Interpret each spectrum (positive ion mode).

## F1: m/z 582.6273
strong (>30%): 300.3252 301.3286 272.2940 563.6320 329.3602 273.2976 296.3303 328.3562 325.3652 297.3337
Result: No annotation. Observed at 4005 s.

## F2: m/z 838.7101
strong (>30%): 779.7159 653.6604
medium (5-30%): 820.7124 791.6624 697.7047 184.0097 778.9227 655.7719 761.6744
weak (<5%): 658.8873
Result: Tentatively the lipid HexCer 44:2;O2 (C50H95NO8, [M+H]+). Observed at 3837 s.
Assigned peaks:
  184.0097: C3H6NO8+
  653.6604: C46H85O+
  697.7047: C45H93O4+
  779.7159: C49H95O6+
  791.6624: C48H89NO7+•

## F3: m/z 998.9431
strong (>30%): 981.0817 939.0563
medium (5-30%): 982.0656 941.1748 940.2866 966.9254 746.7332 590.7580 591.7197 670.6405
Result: Best ion formula, uncertain: C65H124NO5+. A better scan would help confirm this. Observed at 4111 s.

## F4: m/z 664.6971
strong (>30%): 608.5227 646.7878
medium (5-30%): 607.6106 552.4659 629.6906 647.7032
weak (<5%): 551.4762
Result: Reads as inorganic or metal-containing ion. Observed at 3943 s.

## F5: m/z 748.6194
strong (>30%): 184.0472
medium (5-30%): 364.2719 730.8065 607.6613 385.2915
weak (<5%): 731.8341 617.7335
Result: Best ion formula, uncertain: C42H87NO7P+. Some main peaks are unassigned, so the spectrum may be mixed. Observed at 3923 s.

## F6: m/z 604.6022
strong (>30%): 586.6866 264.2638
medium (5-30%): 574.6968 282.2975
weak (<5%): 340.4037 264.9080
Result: The ion is C40H78NO2+. A better scan would help confirm this. Some main peaks are unassigned, so the spectrum may be mixed. Observed at 3846 s.

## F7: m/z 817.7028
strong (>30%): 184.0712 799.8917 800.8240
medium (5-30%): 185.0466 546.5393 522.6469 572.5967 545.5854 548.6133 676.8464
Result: Best ion formula, uncertain: C47H96N2O6P+. The selected precursor is its M+2 isotope peak. Observed at 4094 s.

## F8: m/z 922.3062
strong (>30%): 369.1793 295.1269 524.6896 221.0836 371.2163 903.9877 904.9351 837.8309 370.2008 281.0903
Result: Reads as siloxane background ion. A better scan would help confirm this. Observed at 4053 s.

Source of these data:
Organism: Homo sapiens
Mass spectrometer: LTQ Orbitrap Velos
Treatment: mock infection (control)
Method: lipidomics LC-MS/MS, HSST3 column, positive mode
Material: primary lung fibroblasts
Time: 36 h
Dataset: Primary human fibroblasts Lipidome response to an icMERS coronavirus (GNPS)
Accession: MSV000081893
